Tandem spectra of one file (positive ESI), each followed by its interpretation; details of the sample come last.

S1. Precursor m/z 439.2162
70.0659, 1; 72.0815, 3 C4H10N+; 110.0718, 2 C5H8N3+; 111.0537, 1; 112.0374, 1 C3H7NNaO2+; 120.0808, 3 C8H10N+; 121.0846, 1; 136.0757, 2 C8H10NO+; 140.0682, 4 C5H11NNaO2+; 143.1178, 1; 150.0528, 5 C6H9NNaO2+; 152.0312, 2; 165.1002, 1; 170.0420, 2; 182.0819, 1; 192.1111, 1 C8H15N3NaO+; 193.0954, 2 C8H14N2NaO2+; 211.1052, 18 C8H16N2NaO3+; 249.1205, 1; 253.1187, 1; 264.1683, 19 C12H23N3NaO2+; 269.1104, 1; 274.1535, 1; 292.1626, 5; 310.1736, 29 C13H25N3NaO4+; 393.2117, 2 C17H30N4NaO5+ (loss of CH2O2); 421.2037, 1; 439.2164, 100 C18H32N4NaO7+ (precursor)
Assignment: Ion C18H32N4NaO7+, likely [M+Na]+ of C18H32N4O7; structure open. Retention time: 6.0 min.

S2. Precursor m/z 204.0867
70.0659, 11 C4H8N+; 71.0691, 8; 73.0291, 7 C3H5O2+; 74.0607, 12 C3H8NO+; 75.0641, 7; 82.0658, 8 C5H8N+; 83.0690, 11; 84.0450, 9 C4H6NO+; 84.0814, 5 C5H10N+; 86.0606, 33 C4H8NO+; 86.0969, 4 C5H12N+; 88.0399, 21 C3H6NO2+; 89.0431, 10; 96.0449, 5 C5H6NO+; 97.0290, 5 C5H5O2+; 98.0607, 5 C5H8NO+; 114.0553, 100 C5H8NO2+ (loss of C3H6O3); 115.0393, 18 C5H7O3+ (loss of C3H7NO2); 115.0585, 8; 116.0709, 27 C5H10NO2+ (loss of C3H4O3); 117.0743, 38; 120.0811, 7; 126.0552, 11 C6H8NO2+ (loss of C2H6O3); 132.0656, 21 C5H10NO3+ (loss of C3H4O2); 138.0551, 12 C7H8NO2+ (loss of CH6O3); 144.0656, 16 C6H10NO3+ (loss of C2H4O2); 158.1177, 11; 204.0867, 12 C8H14NO5+ (precursor)
Assignment: Ion C8H14NO5+, likely [M+H]+ of C8H13NO5; structure open. Retention time: 6.6 min.

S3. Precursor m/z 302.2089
70.0658, 6 C4H8N+; 72.0815, 61 C4H10N+; 81.0705, 6 C6H9+; 84.0814, 6 C5H10N+; 86.0970, 100 C5H12N+; 102.0918, 50 C5H12NO+; 116.0709, 8 C5H10NO2+; 123.1171, 13 C9H15+; 128.1072, 3; 159.1127, 4 C7H15N2O2+; 185.1649, 56 C10H21N2O+; 189.1234, 6 C8H17N2O3+; 203.1392, 7 C9H19N2O3+ (loss of C5H9NO); 213.1597, 26 C11H21N2O2+ (loss of C3H7NO2)
Assignment: Tentative composition C14H28N3O4+. Retention time: 6.0 min.
Ranked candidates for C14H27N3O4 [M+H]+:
  Leu-Val-Ala, CC(C)CC(N)C(=O)NC(C(=O)NC(C)C(=O)O)C(C)C 0.09
  Leu-Ala-Val, CC(C)CC(N)C(=O)NC(C)C(=O)NC(C(=O)O)C(C)C 0.08
  Ile-Val-Ala, CCC(C)C(N)C(=O)NC(C(=O)NC(C)C(=O)O)C(C)C 0.06
  Val-Leu-Ala, CC(C)CC(NC(=O)C(N)C(C)C)C(=O)NC(C)C(=O)O 0.06
  Val-Ile-Ala, CCC(C)C(NC(=O)C(N)C(C)C)C(=O)NC(C)C(=O)O 0.06
  not listed 0.65

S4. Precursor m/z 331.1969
70.0658, 10 C4H8N+; 72.0814, 82 C4H10N+; 83.0611, 17 C4H7N2+; 84.0450, 21 C4H6NO+; 84.0813, 9 C5H10N+; 86.0970, 66 C5H12N+; 87.0558, 7 C3H7N2O+; 89.0715, 44 C3H9N2O+; 98.0242, 6 C4H4NO2+; 118.0865, 7 C5H12NO2+; 127.0869, 24 C6H11N2O+; 129.1024, 10 C6H13N2O+; 130.0504, 6 C5H8NO3+; 132.1021, 27 C6H14NO2+; 141.1023, 28 C7H13N2O+; 152.0707, 7 C8H10NO2+; 154.0974, 23 C7H12N3O+; 155.0817, 15 C7H11N2O2+; 166.0496, 15 C8H8NO3+; 169.0972, 23 C8H13N2O2+; 182.0928, 11 C8H12N3O2+; 183.0764, 25 C8H11N2O3+; 186.1238, 100 C8H16N3O2+; 200.1031, 37 C8H14N3O3+; 214.1189, 30 C9H16N3O3+; 242.1498, 7 C11H20N3O3+ (loss of C3H7NO2); 297.1444, 10; 313.1869, 20 C14H25N4O4+ (loss of H2O)
Assignment: Tentatively Asn-Val-Val, CC(C)C(NC(=O)C(NC(=O)C(N)CC(N)=O)C(C)C)C(=O)O or a related isomer (C14H26N4O5, [M+H]+). Class: Polypeptides. Retention time: 5.7 min.
Ranked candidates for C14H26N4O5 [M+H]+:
  Asn-Val-Val, CC(C)C(NC(=O)C(NC(=O)C(N)CC(N)=O)C(C)C)C(=O)O 0.35
  Gln-Ala-Leu, CC(C)CC(NC(=O)C(C)NC(=O)C(N)CCC(N)=O)C(=O)O 0.04
  not listed 0.61

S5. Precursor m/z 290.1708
70.0659, 100 C4H8N+; 72.0815, 10 C4H10N+; 74.0608, 32 C3H8NO+; 82.0656, 7 C5H8N+; 84.0451, 11 C4H6NO+; 86.0607, 8 C4H8NO+; 86.0970, 42 C5H12N+; 88.0399, 13 C3H6NO2+; 96.0449, 6 C5H6NO+; 98.0605, 4 C5H8NO+; 112.0761, 62 C6H10NO+; 113.0714, 5 C5H9N2O+; 114.0553, 19 C5H8NO2+; 116.0709, 38 C5H10NO2+; 120.0811, 7 C8H10N+; 128.0711, 9 C6H10NO2+; 131.0817, 21 C5H11N2O2+; 132.1021, 19 C6H14NO2+; 136.0758, 9 C8H10NO+; 138.0551, 15 C7H8NO2+; 143.1179, 16 C7H15N2O+; 159.0764, 22 C6H11N2O3+; 175.1190, 4; 189.1236, 14 C8H17N2O3+; 203.1025, 22 C8H15N2O4+ (loss of C4H9NO); 217.1181, 4 C9H17N2O4+ (loss of C3H7NO); 227.1026, 8 C10H15N2O4+ (loss of C2H9NO); 245.1132, 19 C10H17N2O5+ (loss of C2H7N)
Assignment: Tentative composition C12H24N3O5+. Retention time: 6.4 min.

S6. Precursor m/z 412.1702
70.0658, 48 C4H8N+; 72.0814, 8 C4H10N+; 74.0607, 37 C3H8NO+; 84.0449, 28 C4H6NO+; 84.0811, 8 C5H10N+; 101.0713, 25 C4H9N2O+; 102.0553, 22 C4H8NO2+; 112.0757, 9 C6H10NO+; 116.0710, 8 C5H10NO2+; 136.0757, 36 C8H10NO+; 140.0706, 65 C7H10NO2+; 141.1024, 10 C7H13N2O+; 159.0762, 6 C6H11N2O3+; 165.0549, 12 C9H9O3+; 168.0656, 31 C8H10NO3+; 170.0452, 15 C7H8NO4+; 182.0816, 23 C9H12NO3+; 185.0923, 22 C8H13N2O3+; 203.1023, 100 C8H15N2O4+; 226.1179, 13; 231.0975, 90 C9H15N2O5+; 247.1073, 12 C13H15N2O3+; 269.1604, 8; 293.1141, 9 C14H17N2O5+; 297.1558, 10; 342.3756, 7; 394.1683, 7; 412.1744, 27 C18H26N3O8+ (precursor)
Assignment: Tentatively Thr-Glu-Tyr, CC(O)C(N)C(=O)NC(CCC(=O)O)C(=O)NC(Cc1ccc(O)cc1)C(=O)O or a related isomer (C18H25N3O8, [M+H]+). Retention time: 6.1 min.
Ranked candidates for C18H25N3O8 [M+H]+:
  Thr-Glu-Tyr, CC(O)C(N)C(=O)NC(CCC(=O)O)C(=O)NC(Cc1ccc(O)cc1)C(=O)O 0.40
  Glu-Thr-Tyr, CC(O)C(NC(=O)C(N)CCC(=O)O)C(=O)NC(Cc1ccc(O)cc1)C(=O)O 0.04
  not listed 0.56

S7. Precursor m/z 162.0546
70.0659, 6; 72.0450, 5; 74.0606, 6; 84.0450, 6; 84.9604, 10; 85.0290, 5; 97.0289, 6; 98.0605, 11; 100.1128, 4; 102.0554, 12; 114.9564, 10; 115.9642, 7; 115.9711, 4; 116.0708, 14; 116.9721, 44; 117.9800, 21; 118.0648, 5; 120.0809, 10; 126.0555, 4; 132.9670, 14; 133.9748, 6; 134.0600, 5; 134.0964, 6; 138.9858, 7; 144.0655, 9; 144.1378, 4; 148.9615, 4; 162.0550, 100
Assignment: Tentative composition C9H8NO2+. The call may need more than this one scan. Retention time: 6.0 min.

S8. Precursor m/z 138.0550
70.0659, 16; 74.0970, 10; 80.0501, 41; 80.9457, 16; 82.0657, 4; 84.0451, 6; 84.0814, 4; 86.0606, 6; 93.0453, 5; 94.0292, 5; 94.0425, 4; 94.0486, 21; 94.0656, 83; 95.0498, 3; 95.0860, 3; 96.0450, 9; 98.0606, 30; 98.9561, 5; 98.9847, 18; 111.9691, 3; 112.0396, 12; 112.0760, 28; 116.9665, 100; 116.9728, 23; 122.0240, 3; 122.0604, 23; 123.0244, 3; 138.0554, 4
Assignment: Composition C7H8NO2+; not identified further. Some main peaks are unassigned, so the spectrum may be mixed. Retention time: 6.0 min.

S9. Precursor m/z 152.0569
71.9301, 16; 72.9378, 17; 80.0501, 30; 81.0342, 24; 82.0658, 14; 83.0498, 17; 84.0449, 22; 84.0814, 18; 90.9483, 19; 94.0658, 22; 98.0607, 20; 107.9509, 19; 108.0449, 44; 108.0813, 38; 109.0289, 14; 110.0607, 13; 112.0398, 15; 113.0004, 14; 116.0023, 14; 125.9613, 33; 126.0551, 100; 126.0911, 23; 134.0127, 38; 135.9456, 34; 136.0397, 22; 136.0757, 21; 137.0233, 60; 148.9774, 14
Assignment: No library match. No formula scored well. Low-mass fragments fit 112.0398 C5H6NO2+, 110.0607 C6H8NO+, 109.0289 C6H5O2+, 108.0449 C6H6NO+, 98.0607 C5H8NO+, 94.0658 C6H8N+, 84.0449 C4H6NO+, 83.0498 C5H7O+, 82.0658 C5H8N+, 81.0342 C5H5O+, 80.0501 C5H6N+. Possible markers: 84.0449 (glutamate or glutamine fragment). Retention time: 6.3 min.

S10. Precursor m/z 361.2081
70.0658, 9 C4H8N+; 72.0815, 41 C4H10N+; 74.0607, 49 C3H8NO+; 83.0610, 24 C4H7N2+; 84.0450, 25 C4H6NO+; 84.0815, 8 C5H10N+; 86.0970, 100 C5H12N+; 87.1003, 12; 101.0714, 8 C4H9N2O+; 119.0818, 32 C4H11N2O2+; 129.1024, 7 C6H13N2O+; 131.0817, 18 C5H11N2O2+; 132.1021, 49 C6H14NO2+; 140.0707, 24 C7H10NO2+; 141.0660, 14 C6H9N2O2+; 159.0766, 16 C6H11N2O3+; 167.0814, 12 C8H11N2O2+; 184.1083, 20 C8H14N3O2+; 185.0921, 11 C8H13N2O3+; 185.1650, 12 C10H21N2O+; 186.1686, 18; 195.0764, 13 C9H11N2O3+; 203.1391, 26 C9H19N2O3+; 212.1030, 31 C9H14N3O3+; 214.1635, 9; 230.1137, 38 C9H16N3O4+; 343.1980, 23 C15H27N4O5+ (loss of H2O); 361.2043, 11
Assignment: Tentatively Gln-Thr-Leu, CC(C)CC(NC(=O)C(NC(=O)C(N)CCC(N)=O)C(C)O)C(=O)O or a related isomer (C15H28N4O6, [M+H]+). Retention time: 6.4 min.
Ranked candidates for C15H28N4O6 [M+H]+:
  Gln-Thr-Leu, CC(C)CC(NC(=O)C(NC(=O)C(N)CCC(N)=O)C(C)O)C(=O)O 0.30
  Gln-Thr-Ile, CCC(C)C(NC(=O)C(NC(=O)C(N)CCC(N)=O)C(C)O)C(=O)O 0.11
  not listed 0.59

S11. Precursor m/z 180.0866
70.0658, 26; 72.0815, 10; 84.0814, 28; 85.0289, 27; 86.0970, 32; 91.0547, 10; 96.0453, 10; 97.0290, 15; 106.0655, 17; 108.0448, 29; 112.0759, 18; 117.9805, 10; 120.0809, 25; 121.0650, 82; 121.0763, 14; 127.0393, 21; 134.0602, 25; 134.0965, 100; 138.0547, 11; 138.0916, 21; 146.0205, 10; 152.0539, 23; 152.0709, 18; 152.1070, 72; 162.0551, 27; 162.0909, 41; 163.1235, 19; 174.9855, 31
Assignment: Tentative composition C6H14NO5+. Another ion of the same compound would help confirm this. Some main peaks are unassigned, so the spectrum may be mixed. Retention time: 6.5 min.

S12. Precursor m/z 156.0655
70.0296, 6 C3H4NO+ (loss of C4H6O2); 70.0658, 34 C4H8N+ (loss of C3H2O3); 73.0290, 9 C3H5O2+ (loss of C4H5NO); 80.0501, 6 C5H6N+ (loss of C2H4O3); 82.0658, 6 C5H8N+ (loss of C2H2O3); 84.0450, 32 C4H6NO+ (loss of C3H4O2); 84.0814, 12 C5H10N+ (loss of C2O3); 86.0607, 60 C4H8NO+ (loss of C3H2O2); 88.0398, 9 C3H6NO2+ (loss of C4H4O); 88.0763, 8; 94.0655, 7 C6H8N+ (loss of CH2O3); 95.0497, 5 C6H7O+ (loss of CH3NO2); 96.0449, 33 C5H6NO+ (loss of C2H4O2); 97.0080, 13; 98.0605, 89 C5H8NO+ (loss of C2H2O2); 110.0604, 6 C6H8NO+ (loss of CH2O2); 112.0396, 28 C5H6NO2+ (loss of C2H4O); 112.0761, 56 C6H10NO+ (loss of CO2); 112.1123, 21; 116.0344, 9 C4H6NO3+ (loss of C3H4); 116.0708, 19; 116.9666, 6; 122.0605, 9; 125.0024, 19; 130.0654, 7; 130.0865, 8; 140.0707, 100; 140.1068, 6
Assignment: Composition C7H10NO3+; not identified further. Retention time: 5.6 min.

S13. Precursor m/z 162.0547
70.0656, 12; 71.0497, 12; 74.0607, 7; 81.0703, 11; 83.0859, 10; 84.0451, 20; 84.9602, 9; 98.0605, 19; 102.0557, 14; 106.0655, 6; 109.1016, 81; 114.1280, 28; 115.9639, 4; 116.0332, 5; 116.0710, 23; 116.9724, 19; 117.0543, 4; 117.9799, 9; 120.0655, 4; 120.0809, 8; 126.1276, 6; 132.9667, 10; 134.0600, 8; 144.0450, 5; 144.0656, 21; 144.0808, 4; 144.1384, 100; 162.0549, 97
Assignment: Tentative composition C9H8NO2+. The call may need more than this one scan. Some main peaks are unassigned, so the spectrum may be mixed. Retention time: 5.6 min.

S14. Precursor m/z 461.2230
70.0657, 2; 72.0815, 2; 84.0450, 8 C4H6NO+; 86.0970, 100 C5H12N+; 102.0554, 23 C4H8NO2+; 110.0607, 2; 130.0499, 4 C5H8NO3+; 148.0604, 17 C5H10NO4+; 155.0815, 10 C7H11N2O2+; 173.0922, 28 C7H13N2O3+; 197.1283, 3; 201.0871, 38 C8H13N2O4+; 215.1383, 3; 261.1445, 47 C11H21N2O5+; 314.1705, 7
Assignment: Tentative composition C19H33N4O9+. Retention time: 6.5 min.
Ranked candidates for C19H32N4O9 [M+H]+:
  CC(C)CC(NC(=O)C(C)NC(=O)C(N)CCC(=O)O)C(=O)NC(CCC(=O)O)C(=O)O (in silico) 0.12
  not listed 0.88

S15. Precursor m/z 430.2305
70.0658, 100 C4H8N+; 72.0815, 22 C4H10N+; 84.0450, 4 C4H6NO+; 84.0814, 13 C5H10N+; 86.0969, 24 C5H12N+; 87.0556, 4; 110.0716, 5 C5H8N3+; 116.0710, 9 C5H10NO2+; 127.0869, 6 C6H11N2O+; 129.1026, 11 C6H13N2O+; 130.0500, 5 C5H8NO3+; 130.0863, 3; 133.0611, 7 C4H9N2O3+; 147.0763, 4; 155.0813, 5 C7H11N2O2+; 173.0923, 9 C7H13N2O3+; 173.1287, 6 C8H17N2O2+; 185.1650, 6 C10H21N2O+; 187.1082, 15 C8H15N2O3+; 188.1119, 5; 199.1449, 5 C10H19N2O2+; 213.0879, 7 C9H13N2O4+; 215.1391, 15 C10H19N2O3+; 217.1178, 4; 230.1134, 49 C9H16N3O4+; 232.1288, 6 C9H18N3O4+; 277.0245, 3; 298.1734, 3
Assignment: Tentative composition C18H32N5O7+. Retention time: 6.4 min.

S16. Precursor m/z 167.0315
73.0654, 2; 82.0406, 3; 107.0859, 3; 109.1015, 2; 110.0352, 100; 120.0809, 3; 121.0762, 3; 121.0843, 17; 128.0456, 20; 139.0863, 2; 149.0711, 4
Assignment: Composition C6H8NaO4+; not identified further. Another ion of the same compound would help confirm this. Retention time: 6.7 min.

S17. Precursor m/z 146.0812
70.0659, 48 C4H8N+ (loss of C2H4O3); 71.0499, 100 C4H7O+ (loss of C2H5NO2); 72.0451, 5 C3H6NO+ (loss of C3H6O2); 74.0607, 6 C3H8NO+ (loss of C3H4O2); 80.0500, 3; 81.0342, 9 C5H5O+ (loss of CH7NO2); 82.0294, 4 C4H4NO+ (loss of C2H8O2); 82.0658, 26 C5H8N+ (loss of CH2O2 + H2O); 83.0498, 7 C5H7O+ (loss of CH5NO2); 84.0450, 3; 86.0607, 5 C4H8NO+ (loss of C2H4O2); 86.0970, 5; 91.0548, 6; 99.0446, 3; 100.0221, 5; 100.0399, 10 C4H6NO2+ (loss of C2H6O); 100.0479, 8; 100.0762, 76 C5H10NO+ (loss of CH2O2); 110.0604, 7 C6H8NO+ (loss of 2 H2O); 111.0445, 7 C6H7O2+ (loss of H2O + NH3); 116.0709, 5 C5H10NO2+ (loss of CH2O); 118.0654, 71; 118.9676, 16; 119.9754, 3; 128.0344, 4; 128.0708, 44 C6H10NO2+ (loss of H2O); 129.0546, 4; 146.0809, 16 C6H12NO3+ (precursor)
Assignment: Ion C6H12NO3+, likely [M+H]+ of C6H11NO3; structure open. Retention time: 6.4 min.

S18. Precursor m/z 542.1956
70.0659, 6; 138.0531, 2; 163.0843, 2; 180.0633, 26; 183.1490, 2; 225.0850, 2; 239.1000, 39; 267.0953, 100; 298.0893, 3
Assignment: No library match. Formula candidates: C27H32N3O7S+ 0.26. Retention time: 5.7 min.

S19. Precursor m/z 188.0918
70.0659, 12 C4H8N+; 71.0499, 30 C4H7O+; 72.0451, 7 C3H6NO+; 82.0657, 3; 90.0555, 14 C3H8NO2+ (loss of C5H6O2); 100.0761, 11 C5H10NO+ (loss of C3H4O3); 114.0553, 2; 116.0709, 5 C5H10NO2+ (loss of C3H4O2); 124.0759, 3; 125.0712, 3; 128.0708, 100 C6H10NO2+ (loss of C2H4O2); 142.0863, 7 C7H12NO2+ (loss of CH2O2); 160.0968, 5 C7H14NO3+ (loss of CO); 170.0812, 8 C8H12NO3+ (loss of H2O); 171.0765, 3; 188.0918, 15 C8H14NO4+ (precursor)
Assignment: Ion C8H14NO4+, likely [M+H]+ of C8H13NO4; structure open. Retention time: 6.3 min.

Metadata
Species: Streptomyces clavuligerus
Sample: strain: ATCC 27064
Study: Streptomyces clavuligerus Lab
